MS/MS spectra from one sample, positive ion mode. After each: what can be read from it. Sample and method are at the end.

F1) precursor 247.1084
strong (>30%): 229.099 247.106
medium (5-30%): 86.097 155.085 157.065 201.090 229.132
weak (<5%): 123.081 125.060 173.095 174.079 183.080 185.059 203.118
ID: Losses from the precursor: H2O to 229.099. By mass alone: 155.085 C12H11+, 125.060 C7H9O2+. tR 2.2 min.

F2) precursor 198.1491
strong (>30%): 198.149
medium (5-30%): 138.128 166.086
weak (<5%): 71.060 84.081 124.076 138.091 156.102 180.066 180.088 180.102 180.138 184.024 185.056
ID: Composition C11H20NO2+; not identified further. tR 2.2 min.
Possible structures for C11H19NO2 [M+H]+ (probability): 1-(cyclopentylamino)cyclopentane-1-carboxylic acid, O=C(O)C1(NC2CCCC2)CCCC1 10%; not listed 90%
Annotated peaks: 198.149: precursor; 180.138: C11H18NO+ (H2O lost); 156.102: C8H14NO2+ (C3H6 lost); 138.128: C9H16N+ (C2H4O2 lost); 138.091: C8H12NO+ (C3H8O lost); 124.076: C7H10NO+ (C4H10O lost); 84.081: C5H10N+ (C6H10O2 lost)

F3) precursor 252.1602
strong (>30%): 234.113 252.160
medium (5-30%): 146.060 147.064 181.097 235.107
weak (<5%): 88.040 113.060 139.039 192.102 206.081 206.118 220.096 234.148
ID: Tentative composition C14H22NO3+. This ion alone may not settle the call. tR 2.2 min.

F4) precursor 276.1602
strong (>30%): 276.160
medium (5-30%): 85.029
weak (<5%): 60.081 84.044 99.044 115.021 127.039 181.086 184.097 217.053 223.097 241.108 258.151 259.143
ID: Ion C16H22NO3+, likely [M+H]+ of C16H21NO3; structure open. tR 2.2 min.
Annotated peaks: 276.160: precursor; 184.097: C9H14NO3+ (C7H8 lost); 181.086: C10H13O3+ (C6H9N lost); 127.039: C6H7O3+ (C10H15N lost); 99.044: C5H7O2+ (C11H15NO lost); 85.029: C4H5O2+ (C12H17NO lost); 84.044: C4H6NO+ (C12H16O2 lost); 60.081: C3H10N+

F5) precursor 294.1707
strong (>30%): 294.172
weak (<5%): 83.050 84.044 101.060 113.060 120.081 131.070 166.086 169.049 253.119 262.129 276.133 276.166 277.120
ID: Tentative composition C16H24NO4+. tR 2.3 min.
Annotated peaks: 294.172: precursor; 169.049: C8H9O4+ (C8H15N lost); 166.086: C9H12NO2+ (C7H12O2 lost); 131.070: C6H11O3+ (C10H13NO lost); 120.081: C8H10N+ (C8H14O4 lost); 113.060: C6H9O2+ (C10H15NO2 lost); 101.060: C5H9O2+ (C11H15NO2 lost); 84.044: C4H6NO+; 83.050: C5H7O+

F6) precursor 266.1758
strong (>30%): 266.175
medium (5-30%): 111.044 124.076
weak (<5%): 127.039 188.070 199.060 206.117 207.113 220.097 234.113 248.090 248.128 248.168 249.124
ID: Composition C15H24NO3+; not identified further. This scan alone may not settle the call. tR 2.3 min.

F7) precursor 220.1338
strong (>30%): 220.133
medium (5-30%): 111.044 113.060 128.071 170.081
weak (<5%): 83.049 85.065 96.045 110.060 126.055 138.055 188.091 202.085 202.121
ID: Ion C13H18NO2+, likely [M+H]+ of C13H17NO2; structure open. tR 2.3 min.
Annotated peaks: 220.133: precursor; 138.055: C7H8NO2+ (C6H10 lost); 128.071: C6H10NO2+ (C7H8 lost); 126.055: C6H8NO2+ (C7H10 lost); 113.060: C6H9O2+ (C7H9N lost); 111.044: C6H7O2+ (C7H11N lost); 110.060: C6H8NO+ (C7H10O lost); 96.045: C5H6NO+ (C8H12O lost); 85.065: C5H9O+ (C8H9NO lost); 83.049: C5H7O+ (C8H11NO lost)

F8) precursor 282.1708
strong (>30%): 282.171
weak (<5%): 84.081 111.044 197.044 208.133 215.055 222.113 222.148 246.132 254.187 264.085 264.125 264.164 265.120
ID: Tentative composition C15H24NO4+. tR 2.3 min.

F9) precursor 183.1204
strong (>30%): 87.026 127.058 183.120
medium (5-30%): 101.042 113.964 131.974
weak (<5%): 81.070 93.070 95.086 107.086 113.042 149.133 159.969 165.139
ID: Tentative composition C11H19S+. tR 2.3 min.
Annotated peaks: 183.120: precursor; 149.133: C11H17+ (H2S lost); 127.058: C7H11S+ (C4H8 lost); 113.042: C6H9S+ (C5H10 lost); 107.086: C8H11+ (C3H8S lost); 101.042: C5H9S+ (C6H10 lost); 95.086: C7H11+ (C4H8S lost); 93.070: C7H9+ (C4H10S lost); 87.026: C4H7S+ (C7H12 lost); 81.070: C6H9+ (C5H10S lost)

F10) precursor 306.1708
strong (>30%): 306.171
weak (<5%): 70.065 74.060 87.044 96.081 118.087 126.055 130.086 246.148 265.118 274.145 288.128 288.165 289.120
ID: Ion C17H24NO4+, likely [M+H]+ of C17H23NO4; structure open. tR 2.3 min.
Possible structures for C17H23NO4 [M+H]+ (probability): COC1CC=C2CCN3CCCC4(O)COC(=O)C=C4C23C1 21%; COC1CC=C2CCN3CCCC4(CO)OC(=O)C=C4C23C1 6%; not listed 73%
Annotated peaks: 306.171: precursor; 246.148: C15H20NO2+ (C2H4O2 lost); 130.086: C6H12NO2+ (C11H12O2 lost); 126.055: C6H8NO2+ (C11H16O2 lost); 118.087: C5H12NO2+ (C12H12O2 lost); 96.081: C6H10N+; 87.044: C4H7O2+; 74.060: C3H8NO+; 70.065: C4H8N+

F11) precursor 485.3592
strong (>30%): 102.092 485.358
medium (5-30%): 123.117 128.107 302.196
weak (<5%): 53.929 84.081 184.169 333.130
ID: [M+H]+ of C26H48N2O6, probably CC1(C)CC(OC(=O)CCC(=O)OC2CC(C)(C)N(CCO)C(C)(C)C2)CC(C)(C)N1CCO. Class: Piperidines. tR 2.4 min.
Possible structures for C26H48N2O6 [M+H]+ (probability): CC1(C)CC(OC(=O)CCC(=O)OC2CC(C)(C)N(CCO)C(C)(C)C2)CC(C)(C)N1CCO 72%; CCON1C(C)(C)CC(OC(=O)CCC(=O)OC2CC(C)(C)N(OCC)C(C)(C)C2)CC1(C)C 4%; not listed 24%
Annotated peaks: 485.358: precursor; 302.196: C15H28NO5+ (piece *OC(=O)CCC(=O)OC1CC(C)(C)N(CCO)C(C)(C)C1); 184.169: C11H22NO+ (piece *C1CC(C)(C)N(CCO)C(C)(C)C1); 128.107: C7H14NO+; 123.117: C9H15+; 102.092: C5H12NO+

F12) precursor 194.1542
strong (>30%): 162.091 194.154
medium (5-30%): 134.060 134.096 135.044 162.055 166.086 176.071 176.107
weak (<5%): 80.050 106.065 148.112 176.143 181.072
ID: Ion C12H20NO+, likely [M+H]+ of C12H19NO; structure open. tR 2.4 min.

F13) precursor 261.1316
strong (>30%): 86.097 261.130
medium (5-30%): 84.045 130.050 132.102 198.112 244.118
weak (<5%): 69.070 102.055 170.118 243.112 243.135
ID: By mass alone: 132.102 C6H14NO2+, 86.097 C5H12N+, 84.045 C4H6NO+. Commonly read as 86.097 (leucine or isoleucine immonium), 84.045 (glutamate or glutamine fragment), though other structures fit. tR 2.4 min.

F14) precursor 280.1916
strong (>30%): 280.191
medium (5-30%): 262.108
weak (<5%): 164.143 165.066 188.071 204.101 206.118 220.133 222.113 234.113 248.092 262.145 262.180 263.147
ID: Tentative composition C16H26NO3+. tR 2.4 min.

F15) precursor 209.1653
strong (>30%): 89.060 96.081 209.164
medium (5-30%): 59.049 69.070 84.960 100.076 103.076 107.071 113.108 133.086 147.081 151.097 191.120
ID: Composition C12H21N2O+; not identified further. This ion alone may not settle the call. tR 2.5 min.

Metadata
Listed for the study as a whole: environmental samples, Synechococcus
Mass spectrometer: Q Exactive
Sample metadata: material: marine DOM extract with 15 ug/mL algae extract added; method: positive mode, Q Exactive, MS2 DDA
Dataset: DOM LCMS Interlab Ring Trial - Lab 2
